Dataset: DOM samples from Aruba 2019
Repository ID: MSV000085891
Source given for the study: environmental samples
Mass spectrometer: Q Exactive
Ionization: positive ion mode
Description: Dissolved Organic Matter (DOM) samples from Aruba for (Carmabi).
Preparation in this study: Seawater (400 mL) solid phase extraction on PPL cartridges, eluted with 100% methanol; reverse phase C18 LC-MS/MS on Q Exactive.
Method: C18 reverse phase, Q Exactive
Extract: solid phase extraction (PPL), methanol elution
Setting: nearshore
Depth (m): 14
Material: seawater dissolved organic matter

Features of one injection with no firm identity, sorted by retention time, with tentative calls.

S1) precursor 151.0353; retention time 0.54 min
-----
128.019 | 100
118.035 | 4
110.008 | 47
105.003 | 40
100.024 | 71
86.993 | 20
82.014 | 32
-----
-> Likely magnesium adduct ion: MgC5H7N2O2+.

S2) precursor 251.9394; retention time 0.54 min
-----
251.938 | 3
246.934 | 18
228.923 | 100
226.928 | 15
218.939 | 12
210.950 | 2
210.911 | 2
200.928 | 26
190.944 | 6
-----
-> Reads as inorganic or metal-containing ion.

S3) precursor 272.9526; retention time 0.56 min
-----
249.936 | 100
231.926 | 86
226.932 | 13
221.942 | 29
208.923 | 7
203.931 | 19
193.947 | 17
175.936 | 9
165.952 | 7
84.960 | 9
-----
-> Reads as inorganic or metal-containing ion.

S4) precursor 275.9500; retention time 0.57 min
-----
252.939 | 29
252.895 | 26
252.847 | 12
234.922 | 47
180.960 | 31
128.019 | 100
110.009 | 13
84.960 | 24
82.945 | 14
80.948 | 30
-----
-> Reads as inorganic or metal-containing ion.

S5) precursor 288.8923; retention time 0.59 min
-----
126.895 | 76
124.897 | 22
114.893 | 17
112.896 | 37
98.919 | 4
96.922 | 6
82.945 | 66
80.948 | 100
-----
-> Reads as inorganic or metal-containing ion.

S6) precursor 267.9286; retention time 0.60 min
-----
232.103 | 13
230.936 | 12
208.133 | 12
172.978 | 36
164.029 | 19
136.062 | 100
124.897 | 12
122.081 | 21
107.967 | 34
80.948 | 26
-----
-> Formula: undetermined. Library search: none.

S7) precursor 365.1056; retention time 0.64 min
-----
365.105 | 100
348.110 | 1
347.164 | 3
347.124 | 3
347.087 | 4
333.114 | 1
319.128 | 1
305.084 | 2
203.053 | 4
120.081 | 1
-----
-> Precursor loses C6H10O5 to 203.053. Small ions: 120.081 C8H10N+. Formula: undetermined. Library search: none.

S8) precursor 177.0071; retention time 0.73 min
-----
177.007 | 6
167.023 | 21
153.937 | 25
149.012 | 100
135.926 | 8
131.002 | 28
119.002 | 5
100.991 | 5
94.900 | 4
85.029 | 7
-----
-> Reads as metal adduct ion.

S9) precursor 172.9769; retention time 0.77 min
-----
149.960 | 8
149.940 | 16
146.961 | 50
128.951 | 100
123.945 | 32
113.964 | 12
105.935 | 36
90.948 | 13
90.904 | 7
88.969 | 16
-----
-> Reads as inorganic or metal-containing ion.

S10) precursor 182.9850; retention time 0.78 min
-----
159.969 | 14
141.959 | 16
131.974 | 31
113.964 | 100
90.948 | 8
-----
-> Reads as inorganic or metal-containing ion.

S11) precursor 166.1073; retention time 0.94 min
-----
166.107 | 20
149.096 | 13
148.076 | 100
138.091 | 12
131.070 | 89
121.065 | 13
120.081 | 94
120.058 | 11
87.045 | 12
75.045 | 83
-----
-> Precursor loses H2O + NH3 to 131.070, C3H9NO2 to 75.045. Assigned ions: 131.070 C6H11O3+, 75.045 C3H7O2+. Ion formula probably C6H16NO4+.

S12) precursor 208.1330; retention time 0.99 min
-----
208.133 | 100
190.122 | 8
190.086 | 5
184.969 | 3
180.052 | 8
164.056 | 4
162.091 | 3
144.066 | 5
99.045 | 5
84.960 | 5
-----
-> Precursor loses H2O to 190.122, C2H6O to 162.091. Assigned ions: 190.122 C12H16NO+, 162.091 C10H12NO+, 99.045 C5H7O2+. Composition C12H18NO2+; not identified further.

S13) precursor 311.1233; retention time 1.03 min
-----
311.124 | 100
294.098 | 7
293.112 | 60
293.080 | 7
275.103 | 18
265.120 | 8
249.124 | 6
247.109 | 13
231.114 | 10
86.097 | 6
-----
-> Precursor loses H2O to 293.112, 2 H2O to 275.103, CH2O2 to 265.120, CH2O2 + H2O to 247.109. Fragment formulas: 275.103 C14H15N2O4+, 265.120 C13H17N2O4+, 247.109 C13H15N2O3+, 231.114 C13H15N2O2+. C14H19N2O6+; most likely C14H18N2O6 as [M+H]+. No structure assigned.

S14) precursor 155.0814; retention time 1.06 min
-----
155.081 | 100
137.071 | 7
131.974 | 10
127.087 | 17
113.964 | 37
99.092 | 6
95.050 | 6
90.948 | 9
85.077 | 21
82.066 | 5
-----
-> Precursor loses H2O to 137.071, CO to 127.087. Peaks explained: 137.071 C7H9N2O+, 127.087 C6H11N2O+, 99.092 C5H11N2+, 95.050 C6H7O+, 85.077 C4H9N2+, 82.066 C5H8N+. C7H11N2O2+; most likely C7H10N2O2 as [M+H]+. No structure assigned.
Candidates for C7H10N2O2 [M+H]+, with the chance of each: Cyclo-prolylglycine, O=C1NCC(=O)N2CCCC12, p=46%; something else, p=54%

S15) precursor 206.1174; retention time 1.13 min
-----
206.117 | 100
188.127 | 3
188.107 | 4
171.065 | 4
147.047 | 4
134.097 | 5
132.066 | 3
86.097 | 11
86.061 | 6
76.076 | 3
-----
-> Precursor loses H2O to 188.107. Fragment formulas: 188.107 C12H14NO+, 134.097 C9H12N+, 86.097 C5H12N+, 86.061 C4H8NO+. C12H16NO2+; most likely C12H15NO2 as [M+H]+. No structure assigned.

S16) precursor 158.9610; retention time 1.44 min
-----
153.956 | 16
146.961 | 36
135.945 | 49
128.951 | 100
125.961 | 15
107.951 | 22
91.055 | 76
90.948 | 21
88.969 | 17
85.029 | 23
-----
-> Reads as inorganic or metal-containing ion.

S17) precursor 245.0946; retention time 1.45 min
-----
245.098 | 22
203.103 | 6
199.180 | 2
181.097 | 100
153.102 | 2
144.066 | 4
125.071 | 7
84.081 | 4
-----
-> Main product ions: 181.097 C9H13N2O2+, 125.071 C6H9N2O+. [M+H]+ of C10H16N2O3S; a weak lead is Cyclo(L-Pro-OMet), C[S+]([O-])CCC1NC(=O)C2CCCN2C1=O or something close to it.
Candidates for C10H16N2O3S [M+H]+, with the chance of each: Cyclo(L-Pro-OMet), C[S+]([O-])CCC1NC(=O)C2CCCN2C1=O, p=60%; something else, p=40%

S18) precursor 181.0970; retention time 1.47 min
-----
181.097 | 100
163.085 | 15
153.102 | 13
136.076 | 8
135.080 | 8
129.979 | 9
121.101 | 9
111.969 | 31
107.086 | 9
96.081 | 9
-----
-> Precursor loses CO to 153.102, CH3NO to 136.076. Peaks explained: 153.102 C8H13N2O+, 107.086 C8H11+, 96.081 C6H10N+. Ion formula probably C9H13N2O2+.

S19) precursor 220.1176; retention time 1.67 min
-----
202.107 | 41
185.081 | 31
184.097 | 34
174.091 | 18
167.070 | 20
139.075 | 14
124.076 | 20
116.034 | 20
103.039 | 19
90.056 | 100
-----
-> Precursor loses H2O to 202.107, H2O + NH3 to 185.081, 2 H2O to 184.097. Fragments: 202.107 C9H16NO4+, 185.081 C9H13O4+, 184.097 C9H14NO3+, 90.056 C3H8NO2+. Likely pantothenic acid, CC(C)(CO)C(O)C(=O)NCCC(=O)O (C9H17NO5, [M+H]+).
Candidates for C9H17NO5 [M+H]+, with the chance of each: pantothenic acid, CC(C)(CO)C(O)C(=O)NCCC(=O)O, p=77%; 2-[(2,4-dihydroxy-3,3-dimethylbutanoyl)amino]propanoic acid, CC(NC(=O)C(O)C(C)(C)CO)C(=O)O, p=3%; something else, p=20%

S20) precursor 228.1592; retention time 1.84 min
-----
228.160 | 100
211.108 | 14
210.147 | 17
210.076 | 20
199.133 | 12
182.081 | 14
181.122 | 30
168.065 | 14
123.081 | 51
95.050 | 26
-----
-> Fragment formulas: 199.133 C11H19O3+, 181.122 C11H17O2+, 123.081 C8H11O+, 95.050 C6H7O+. C12H22NO3+; most likely C12H21NO3 as [M+H]+. No structure assigned.

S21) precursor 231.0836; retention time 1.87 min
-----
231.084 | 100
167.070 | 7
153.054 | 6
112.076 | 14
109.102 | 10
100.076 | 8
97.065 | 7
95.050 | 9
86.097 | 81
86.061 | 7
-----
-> Small ions: 95.050 C6H7O+. Formula: undetermined. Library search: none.

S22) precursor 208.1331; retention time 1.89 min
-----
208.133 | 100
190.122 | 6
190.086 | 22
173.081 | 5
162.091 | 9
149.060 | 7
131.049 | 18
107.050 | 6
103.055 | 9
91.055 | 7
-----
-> Precursor loses H2O to 190.122, C2H6O to 162.091, C3H9N to 149.060. Main product ions: 162.091 C10H12NO+, 149.060 C9H9O2+, 131.049 C9H7O+, 103.055 C8H7+. Composition C12H18NO2+; not identified further.

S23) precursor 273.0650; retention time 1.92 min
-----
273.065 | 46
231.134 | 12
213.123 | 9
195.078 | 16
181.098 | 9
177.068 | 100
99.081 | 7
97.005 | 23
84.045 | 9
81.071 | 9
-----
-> Small ions: 99.081 C6H11O+, 84.045 C4H6NO+, 81.071 C6H9+. Formula: undetermined. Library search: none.

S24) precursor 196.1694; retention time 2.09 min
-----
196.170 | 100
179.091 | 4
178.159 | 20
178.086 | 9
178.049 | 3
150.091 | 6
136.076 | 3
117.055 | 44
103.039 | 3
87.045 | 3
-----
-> Precursor loses H2O to 178.159. Ion formula probably C12H22NO+.

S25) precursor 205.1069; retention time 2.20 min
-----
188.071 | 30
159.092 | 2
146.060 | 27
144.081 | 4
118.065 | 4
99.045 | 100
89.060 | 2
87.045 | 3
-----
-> Tentatively 2-[2-(2-hydroxyethoxy)ethoxy]ethyl prop-2-enoate, C=CC(=O)OCCOCCOCCO (C9H16O5, [M+H]+). Likely class: Carboxylic acids and derivatives.
Candidates for C9H16O5 [M+H]+, with the chance of each: 2-[2-(2-hydroxyethoxy)ethoxy]ethyl prop-2-enoate, C=CC(=O)OCCOCCOCCO, p=50%; something else, p=50%

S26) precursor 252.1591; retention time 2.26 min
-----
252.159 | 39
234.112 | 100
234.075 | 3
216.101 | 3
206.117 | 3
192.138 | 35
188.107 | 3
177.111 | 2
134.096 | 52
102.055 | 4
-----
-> Precursor loses C2H4O2 to 192.138. Main product ions: 192.138 C12H18NO+, 134.096 C9H12N+. Ion formula probably C14H22NO3+.

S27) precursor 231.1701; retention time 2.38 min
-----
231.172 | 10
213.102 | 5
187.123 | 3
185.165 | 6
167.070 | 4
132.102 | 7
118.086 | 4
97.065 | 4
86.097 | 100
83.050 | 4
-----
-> C11H23N2O3+; most likely C11H22N2O3 as [M+H]+. No structure assigned. This scan alone may not settle the call.

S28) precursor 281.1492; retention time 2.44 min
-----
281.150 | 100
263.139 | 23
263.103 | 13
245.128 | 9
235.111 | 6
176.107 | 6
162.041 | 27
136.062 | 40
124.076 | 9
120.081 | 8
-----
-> Precursor loses H2O to 263.139, 2 H2O to 245.128. Fragments: 263.139 C14H19N2O3+, 245.128 C14H17N2O2+, 176.107 C11H14NO+, 124.076 C7H10NO+, 120.081 C8H10N+. Ion formula probably C14H21N2O4+.

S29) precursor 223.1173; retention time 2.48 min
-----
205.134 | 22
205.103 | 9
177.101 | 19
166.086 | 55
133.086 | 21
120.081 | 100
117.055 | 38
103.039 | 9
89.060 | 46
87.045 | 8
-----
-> Small ions: 133.086 C6H13O3+, 120.081 C8H10N+, 117.055 C5H9O3+, 103.039 C4H7O3+, 89.060 C4H9O2+, 87.045 C4H7O2+. Formula: undetermined. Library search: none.

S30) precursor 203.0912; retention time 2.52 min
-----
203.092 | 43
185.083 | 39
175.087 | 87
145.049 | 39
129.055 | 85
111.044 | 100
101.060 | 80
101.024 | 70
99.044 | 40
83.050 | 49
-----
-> Small ions: 129.055 C6H9O3+, 111.044 C6H7O2+, 101.060 C5H9O2+, 101.024 C4H5O3+, 99.044 C5H7O2+, 83.050 C5H7O+. Formula: undetermined. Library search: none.
